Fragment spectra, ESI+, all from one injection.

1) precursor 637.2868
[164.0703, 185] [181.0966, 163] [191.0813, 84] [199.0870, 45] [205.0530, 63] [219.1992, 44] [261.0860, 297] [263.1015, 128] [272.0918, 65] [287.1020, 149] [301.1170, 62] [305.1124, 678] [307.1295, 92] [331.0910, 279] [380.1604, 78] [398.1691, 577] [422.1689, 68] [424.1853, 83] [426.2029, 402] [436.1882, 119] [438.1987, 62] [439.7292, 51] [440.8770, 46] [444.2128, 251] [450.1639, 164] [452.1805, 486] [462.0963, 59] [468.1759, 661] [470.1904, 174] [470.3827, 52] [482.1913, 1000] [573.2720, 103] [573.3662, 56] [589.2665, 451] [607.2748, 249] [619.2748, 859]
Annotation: Losses from the precursor: H2O to 619.2748, CH2O to 607.2748, CH2O2 + H2O to 573.2720. Likely formula C33H40N4O9 ([M+H]+, ion C33H41N4O9+). Likely class: Tetrapyrroles and derivatives. A better scan would help confirm this. Elutes at 5.2 min.

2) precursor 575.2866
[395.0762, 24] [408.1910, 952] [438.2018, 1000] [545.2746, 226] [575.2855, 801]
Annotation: Losses from the precursor: CH2O to 545.2746. Fragment formulas: 438.2018 C24H28N3O5+, 408.1910 C23H26N3O4+. Best ion formula, uncertain: C32H39N4O6+. Elutes at 5.2 min.

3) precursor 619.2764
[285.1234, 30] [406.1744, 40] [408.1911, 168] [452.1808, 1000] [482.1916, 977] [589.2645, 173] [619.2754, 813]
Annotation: Losses from the precursor: CH2O to 589.2645. Likely formula C33H38N4O8 ([M+H]+, ion C33H39N4O8+). Elutes at 5.2 min.

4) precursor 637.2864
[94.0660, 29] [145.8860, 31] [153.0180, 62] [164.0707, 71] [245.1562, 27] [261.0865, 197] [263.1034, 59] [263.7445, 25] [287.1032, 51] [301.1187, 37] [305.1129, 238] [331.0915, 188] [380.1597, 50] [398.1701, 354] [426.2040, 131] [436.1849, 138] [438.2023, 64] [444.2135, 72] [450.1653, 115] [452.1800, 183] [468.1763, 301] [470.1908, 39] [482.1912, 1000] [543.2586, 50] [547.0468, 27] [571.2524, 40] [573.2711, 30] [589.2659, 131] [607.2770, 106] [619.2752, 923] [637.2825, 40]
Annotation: Losses from the precursor: H2O to 619.2752, CH2O to 607.2770. Best ion formula, uncertain: C33H41N4O9+. Elutes at 5.2 min.

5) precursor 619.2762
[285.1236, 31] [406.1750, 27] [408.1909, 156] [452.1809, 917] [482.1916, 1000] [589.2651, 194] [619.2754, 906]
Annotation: Losses from the precursor: CH2O to 589.2651. Likely formula C33H38N4O8 ([M+H]+, ion C33H39N4O8+). Elutes at 5.2 min.

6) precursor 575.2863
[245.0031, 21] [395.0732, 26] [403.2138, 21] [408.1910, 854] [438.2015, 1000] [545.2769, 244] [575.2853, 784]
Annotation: Losses from the precursor: CH2O to 545.2769. Best ion formula, uncertain: C32H39N4O6+. Elutes at 5.2 min.

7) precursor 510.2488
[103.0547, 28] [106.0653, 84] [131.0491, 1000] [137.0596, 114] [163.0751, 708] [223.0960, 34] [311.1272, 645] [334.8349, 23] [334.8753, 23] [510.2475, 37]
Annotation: Best ion formula, uncertain: C29H36NO7+. Another ion of the same compound would help confirm this. Elutes at 5.2 min.

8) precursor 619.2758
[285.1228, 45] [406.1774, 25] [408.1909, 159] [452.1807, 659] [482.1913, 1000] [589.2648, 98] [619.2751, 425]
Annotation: Fragment formulas: 589.2648 C32H37N4O7+, 482.1913 C25H28N3O7+, 452.1807 C24H26N3O6+, 408.1909 C23H26N3O4+, 285.1228 C16H17N2O3+. Likely formula C33H38N4O8 ([M+H]+, ion C33H39N4O8+). Elutes at 5.2 min.

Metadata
Species: Larix laricina
Mass spectrometer: Orbitrap Fusion
Material: stem
Setting: botanical garden, adult live plants
Project: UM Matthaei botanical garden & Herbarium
